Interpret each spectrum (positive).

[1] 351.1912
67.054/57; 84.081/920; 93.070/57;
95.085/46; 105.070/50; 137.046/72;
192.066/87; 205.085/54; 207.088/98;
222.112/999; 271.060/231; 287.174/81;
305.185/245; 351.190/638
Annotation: Likely formula C18H26N2O5 ([M+H]+, ion C18H27N2O5+). Confidence 0.73. It comes off at 4.6 min.
Peak assignments: m/z 67.054 C5H7+; m/z 84.081 C5H10N+; m/z 93.070 C7H9+; m/z 95.085 C7H11+; m/z 105.070 C8H9+; m/z 192.066 C10H10NO3+; m/z 205.085 C12H13O3+; m/z 222.112 C12H16NO3+; m/z 287.174 C17H23N2O2+ (CH2O2 + H2O lost); m/z 305.185 C17H25N2O3+ (CH2O2 lost); m/z 351.190 precursor

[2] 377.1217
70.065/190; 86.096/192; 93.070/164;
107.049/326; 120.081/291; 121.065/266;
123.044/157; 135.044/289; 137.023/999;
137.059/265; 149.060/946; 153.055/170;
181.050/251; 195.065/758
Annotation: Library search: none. Candidate ion formulas, none certain: C13H22N4O7P+ 0.31. Fragments with one fitting formula: 153.055 C8H9O3+, 123.044 C7H7O2+, 121.065 C8H9O+, 120.081 C8H10N+, 107.049 C7H7O+, 93.070 C7H9+, 86.096 C5H12N+, 70.065 C4H8N+. It comes off at 4.2 min.

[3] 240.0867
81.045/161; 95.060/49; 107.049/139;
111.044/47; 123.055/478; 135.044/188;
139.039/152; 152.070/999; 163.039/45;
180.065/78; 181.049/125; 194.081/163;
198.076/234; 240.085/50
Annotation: [M+H]+ of C11H13NO5; probably CC(=O)NC(Cc1ccc(O)c(O)c1)C(=O)O or a near isomer. Confidence 0.85. It comes off at 2.1 min.
Peak assignments: m/z 107.049 C7H7O+; m/z 111.044 C6H7O2+; m/z 135.044 C8H7O2+; m/z 139.039 C7H7O3+; m/z 152.070 C8H10NO2+ (C3H4O3 lost); m/z 163.039 C9H7O3+ (C2H7NO2 lost); m/z 180.065 C9H10NO3+ (C2H4O2 lost); m/z 181.049 C9H9O4+ (C2H5NO lost); m/z 194.081 C10H12NO3+ (CH2O2 lost); m/z 198.076 C9H12NO4+ (C2H2O lost); m/z 240.085 precursor
Structure candidates for C11H13NO5 [M+H]+, most likely first: CC(=O)NC(Cc1ccc(O)c(O)c1)C(=O)O: 0.47; not listed: 0.53

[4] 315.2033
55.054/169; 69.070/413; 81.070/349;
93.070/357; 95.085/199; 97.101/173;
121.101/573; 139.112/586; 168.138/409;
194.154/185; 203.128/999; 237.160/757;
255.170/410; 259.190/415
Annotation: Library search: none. Candidate ion formulas, none certain: C14H27N4O4+ 0.10. Fragments with one fitting formula: 168.138 C10H18NO+, 139.112 C9H15O+, 121.101 C9H13+, 97.101 C7H13+, 95.085 C7H11+, 93.070 C7H9+, 81.070 C6H9+, 69.070 C5H9+, 55.054 C4H7+. It comes off at 4.4 min.

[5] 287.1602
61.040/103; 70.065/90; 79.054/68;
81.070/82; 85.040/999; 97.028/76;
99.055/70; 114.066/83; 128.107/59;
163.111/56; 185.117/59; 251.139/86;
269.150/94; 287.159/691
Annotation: Best ion formula, uncertain: C13H23N2O5+. This scan alone may not settle the call. Confidence 0.69. It comes off at 3.7 min.
Peak assignments: m/z 70.065 C4H8N+; m/z 79.054 C6H7+; m/z 81.070 C6H9+; m/z 85.040 C3H5N2O+; m/z 97.028 C5H5O2+; m/z 99.055 C4H7N2O+; m/z 128.107 C7H14NO+; m/z 163.111 C11H15O+; m/z 185.117 C10H17O3+; m/z 251.139 C13H19N2O3+ (2 H2O lost); m/z 287.159 precursor

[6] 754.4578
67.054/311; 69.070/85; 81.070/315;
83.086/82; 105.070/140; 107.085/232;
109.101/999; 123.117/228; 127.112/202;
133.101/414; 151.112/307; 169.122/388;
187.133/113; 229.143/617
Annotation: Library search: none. Candidate ion formulas, none certain: C36H68NO15+ 0.57. If right, neutral C36H64O15, [M+NH4]+. If C36H68NO15+: peaks explained: 229.143 C12H21O4+, 187.133 C10H19O3+, 169.122 C10H17O2+, 151.112 C10H15O+, 133.101 C10H13+, 127.112 C8H15O+, 123.117 C9H15+, 109.101 C8H13+, 107.085 C8H11+, 105.070 C8H9+, 83.086 C6H11+, 81.070 C6H9+, 69.070 C5H9+, 67.054 C5H7+. It comes off at 7.4 min.

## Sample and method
Sample origin: Mus musculus
Mass spectrometer: Q Exactive
Preparation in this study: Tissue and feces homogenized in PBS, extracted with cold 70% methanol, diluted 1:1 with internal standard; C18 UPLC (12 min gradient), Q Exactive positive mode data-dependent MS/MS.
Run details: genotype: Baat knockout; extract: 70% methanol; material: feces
Title: BAAT knockout mouse metabolome
